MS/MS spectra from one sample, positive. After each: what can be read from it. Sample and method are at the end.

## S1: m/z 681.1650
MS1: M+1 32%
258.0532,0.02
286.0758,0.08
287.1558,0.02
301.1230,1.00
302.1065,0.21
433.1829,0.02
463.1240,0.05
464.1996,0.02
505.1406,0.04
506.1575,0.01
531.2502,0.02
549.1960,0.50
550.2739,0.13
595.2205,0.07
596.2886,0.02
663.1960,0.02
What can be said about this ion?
Ranked ion formulas (unconfirmed): C22H39N2O18P2+ (83% of fragment height). Retention time: 3020 s. Collision energy 35.

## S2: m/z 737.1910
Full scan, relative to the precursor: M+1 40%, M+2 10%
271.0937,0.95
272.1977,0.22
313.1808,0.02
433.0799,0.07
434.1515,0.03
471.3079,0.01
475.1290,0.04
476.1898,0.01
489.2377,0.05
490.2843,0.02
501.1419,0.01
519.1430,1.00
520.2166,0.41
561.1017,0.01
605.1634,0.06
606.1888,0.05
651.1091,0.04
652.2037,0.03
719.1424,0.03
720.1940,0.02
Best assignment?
Ranked ion formulas (unconfirmed): C38H33N4O10S+ (91% of fragment height). Retention time: 3026 s. Collision energy 35.

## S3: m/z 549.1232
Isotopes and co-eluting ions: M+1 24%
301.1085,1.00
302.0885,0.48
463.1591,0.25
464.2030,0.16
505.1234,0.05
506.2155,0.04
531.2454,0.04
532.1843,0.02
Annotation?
Ranked ion formulas (unconfirmed): C33H20F3N2OS+ (72% of fragment height). Retention time: 3030 s. Collision energy 35.

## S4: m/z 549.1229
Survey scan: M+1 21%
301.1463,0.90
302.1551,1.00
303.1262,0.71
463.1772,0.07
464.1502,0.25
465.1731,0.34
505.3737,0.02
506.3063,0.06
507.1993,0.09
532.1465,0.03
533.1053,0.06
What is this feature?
Tentative composition C25H25O14+. This scan alone may not settle the call. Much of the strong signal is not assigned to this ion. Retention time: 3044 s. Collision energy 35.

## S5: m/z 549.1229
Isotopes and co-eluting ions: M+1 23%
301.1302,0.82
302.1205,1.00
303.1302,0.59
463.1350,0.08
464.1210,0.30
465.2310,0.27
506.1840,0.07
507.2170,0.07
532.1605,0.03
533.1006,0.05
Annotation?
Tentative composition C25H25O14+. This scan alone may not settle the call. Retention time: 3045 s. Collision energy 35.

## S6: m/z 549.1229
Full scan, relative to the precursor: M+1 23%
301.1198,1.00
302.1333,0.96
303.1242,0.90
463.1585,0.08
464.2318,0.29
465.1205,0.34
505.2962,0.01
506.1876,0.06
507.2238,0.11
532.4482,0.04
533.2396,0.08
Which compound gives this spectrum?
Tentative composition C25H25O14+. This scan alone may not settle the call. Retention time: 3047 s. Collision energy 35.

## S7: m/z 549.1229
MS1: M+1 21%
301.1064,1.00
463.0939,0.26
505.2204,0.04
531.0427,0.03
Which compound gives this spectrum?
Tentative composition C25H25O14+. This scan alone may not settle the call. Retention time: 3048 s. Collision energy 35.
Chance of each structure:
  Peonidin 3-(6''-malonyl-glucoside), COc1cc(-c2[o+]c3cc(O)cc(O)c3cc2OC2OC(COC(=O)CC(=O)O)C(O)C(O)C2O)ccc1O as [M]+ (0.12)
  Luteolin 4'-methyl ether 7-(6''-malonylglucoside), COc1ccc(-c2cc(=O)c3c(O)cc(OC4OC(COC(=O)CC(=O)O)C(O)C(O)C4O)cc3o2)cc1O as [M+H]+ (0.04)
  Chrysoeriol 7-O-(6''-malonyl-glucoside), COc1cc(-c2cc(=O)c3c(O)cc(OC4OC(COC(=O)CC(=O)O)C(O)C(O)C4O)cc3o2)ccc1O as [M+H]+ (0.04)
  COc1c(OC2OC(COC(=O)CC(=O)O)C(O)C(O)C2O)cc2occ(-c3ccc(O)cc3)c(=O)c2c1O as [M+H]+ (0.03)
  something else (0.77)

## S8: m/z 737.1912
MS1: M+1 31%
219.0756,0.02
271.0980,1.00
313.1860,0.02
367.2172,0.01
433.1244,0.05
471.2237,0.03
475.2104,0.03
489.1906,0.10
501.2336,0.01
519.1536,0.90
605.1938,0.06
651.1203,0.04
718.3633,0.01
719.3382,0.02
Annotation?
Ranked ion formulas (unconfirmed): C27H38N4O18P+ (93% of fragment height). Retention time: 3048 s. Collision energy 35.

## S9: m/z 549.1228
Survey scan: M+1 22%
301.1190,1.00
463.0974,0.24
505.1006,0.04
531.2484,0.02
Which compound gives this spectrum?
Tentative composition C25H25O14+. This scan alone may not settle the call. Much of the strong signal is not assigned to this ion. Retention time: 3050 s. Collision energy 35.

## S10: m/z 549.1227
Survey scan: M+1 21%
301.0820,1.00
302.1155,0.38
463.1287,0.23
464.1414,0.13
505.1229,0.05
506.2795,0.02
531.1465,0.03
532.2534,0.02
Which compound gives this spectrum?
Tentative composition C25H25O14+. This scan alone may not settle the call. Much of the strong signal is not assigned to this ion. Retention time: 3052 s. Collision energy 35.

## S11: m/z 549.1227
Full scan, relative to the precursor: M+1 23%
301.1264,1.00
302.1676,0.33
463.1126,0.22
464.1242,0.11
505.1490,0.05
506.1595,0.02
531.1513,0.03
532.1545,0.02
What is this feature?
Tentative composition C25H25O14+. This scan alone may not settle the call. Retention time: 3053 s. Collision energy 35.

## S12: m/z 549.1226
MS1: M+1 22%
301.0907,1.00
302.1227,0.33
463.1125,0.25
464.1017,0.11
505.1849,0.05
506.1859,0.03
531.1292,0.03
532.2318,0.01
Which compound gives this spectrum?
Tentative composition C25H25O14+. This scan alone may not settle the call. Retention time: 3055 s. Collision energy 35.
Chance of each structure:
  Peonidin 3-(6''-malonyl-glucoside), COc1cc(-c2[o+]c3cc(O)cc(O)c3cc2OC2OC(COC(=O)CC(=O)O)C(O)C(O)C2O)ccc1O as [M]+ (0.12)
  Luteolin 4'-methyl ether 7-(6''-malonylglucoside), COc1ccc(-c2cc(=O)c3c(O)cc(OC4OC(COC(=O)CC(=O)O)C(O)C(O)C4O)cc3o2)cc1O as [M+H]+ (0.04)
  Chrysoeriol 7-O-(6''-malonyl-glucoside), COc1cc(-c2cc(=O)c3c(O)cc(OC4OC(COC(=O)CC(=O)O)C(O)C(O)C4O)cc3o2)ccc1O as [M+H]+ (0.04)
  COc1c(OC2OC(COC(=O)CC(=O)O)C(O)C(O)C2O)cc2occ(-c3ccc(O)cc3)c(=O)c2c1O as [M+H]+ (0.03)
  something else (0.77)

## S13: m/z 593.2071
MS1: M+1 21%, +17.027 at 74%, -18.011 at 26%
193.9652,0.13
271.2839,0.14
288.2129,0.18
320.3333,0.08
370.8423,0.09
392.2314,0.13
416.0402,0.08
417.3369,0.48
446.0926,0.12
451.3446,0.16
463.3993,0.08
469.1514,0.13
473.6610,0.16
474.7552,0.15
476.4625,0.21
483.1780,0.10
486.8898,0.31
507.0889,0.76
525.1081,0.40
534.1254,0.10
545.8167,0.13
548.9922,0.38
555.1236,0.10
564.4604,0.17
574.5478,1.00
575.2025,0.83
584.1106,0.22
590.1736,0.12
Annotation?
Tentative composition C25H37O16+. Another ion of the same compound would help confirm this. Much of the strong signal is not assigned to this ion. Retention time: 3056 s. Collision energy 35.

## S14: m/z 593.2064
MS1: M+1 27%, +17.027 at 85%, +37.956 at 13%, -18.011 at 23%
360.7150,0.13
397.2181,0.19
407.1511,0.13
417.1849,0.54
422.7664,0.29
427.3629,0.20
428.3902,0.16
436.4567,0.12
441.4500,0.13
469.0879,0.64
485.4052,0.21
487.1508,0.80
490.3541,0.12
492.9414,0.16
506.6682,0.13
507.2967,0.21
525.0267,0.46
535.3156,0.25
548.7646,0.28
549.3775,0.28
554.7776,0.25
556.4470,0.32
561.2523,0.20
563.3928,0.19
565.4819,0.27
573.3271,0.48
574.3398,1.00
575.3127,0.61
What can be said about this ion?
Tentative composition C25H37O16+. Another ion of the same compound would help confirm this. Much of the strong signal is not assigned to this ion. Retention time: 3057 s. Collision energy 35.

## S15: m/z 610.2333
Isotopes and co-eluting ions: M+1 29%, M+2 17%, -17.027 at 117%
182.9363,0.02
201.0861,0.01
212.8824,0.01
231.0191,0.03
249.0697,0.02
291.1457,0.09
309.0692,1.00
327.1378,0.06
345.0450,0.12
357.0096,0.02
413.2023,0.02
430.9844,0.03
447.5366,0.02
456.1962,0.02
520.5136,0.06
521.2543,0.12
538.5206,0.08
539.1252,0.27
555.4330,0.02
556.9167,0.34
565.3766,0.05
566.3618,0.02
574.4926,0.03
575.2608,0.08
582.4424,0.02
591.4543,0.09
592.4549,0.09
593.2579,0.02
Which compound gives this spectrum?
Tentative composition C25H40NO16+. This scan alone may not settle the call. Retention time: 3058 s. Collision energy 35.

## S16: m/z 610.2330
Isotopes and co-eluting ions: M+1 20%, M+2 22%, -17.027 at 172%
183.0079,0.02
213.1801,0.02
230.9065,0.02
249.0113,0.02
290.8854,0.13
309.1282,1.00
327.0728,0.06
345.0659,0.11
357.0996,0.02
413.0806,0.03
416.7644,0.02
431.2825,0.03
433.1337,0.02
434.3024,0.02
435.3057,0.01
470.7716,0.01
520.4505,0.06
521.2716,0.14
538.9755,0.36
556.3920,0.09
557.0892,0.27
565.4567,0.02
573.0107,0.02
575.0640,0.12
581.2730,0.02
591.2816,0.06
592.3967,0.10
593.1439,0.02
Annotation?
Tentative composition C25H40NO16+. This scan alone may not settle the call. Much of the strong signal is not assigned to this ion. Retention time: 3062 s. Collision energy 35.

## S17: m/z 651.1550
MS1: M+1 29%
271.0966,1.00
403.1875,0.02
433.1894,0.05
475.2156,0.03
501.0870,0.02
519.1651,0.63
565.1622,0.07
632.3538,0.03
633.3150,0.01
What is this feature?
Ranked ion formulas (unconfirmed): C21H37N2O17P2+ (91% of fragment height). Retention time: 3063 s. Collision energy 35.

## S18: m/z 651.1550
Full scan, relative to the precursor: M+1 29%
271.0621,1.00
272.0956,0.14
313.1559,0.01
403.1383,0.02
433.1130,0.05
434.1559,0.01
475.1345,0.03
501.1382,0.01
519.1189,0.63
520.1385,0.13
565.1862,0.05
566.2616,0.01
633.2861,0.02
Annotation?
Tentative composition C29H31O17+. The call may need more than this one scan. Retention time: 3063 s. Collision energy 35.

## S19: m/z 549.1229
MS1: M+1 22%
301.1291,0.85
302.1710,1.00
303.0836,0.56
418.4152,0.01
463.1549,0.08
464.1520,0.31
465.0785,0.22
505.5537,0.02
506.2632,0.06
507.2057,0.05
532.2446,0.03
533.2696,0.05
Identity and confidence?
Tentative composition C25H25O14+. This scan alone may not settle the call. Retention time: 3067 s. Collision energy 35.

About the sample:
Listed for the study as a whole: Petroselinum crispum, blank sample
Instrument: LTQ-FT (Thermo Fisher Scientific)
This injection: organism: Petroselinum crispum; cultivar: Paramount; treatment: cultivation shelf grown; tissue: shoot
Data set: LC-MS analysis of parsley
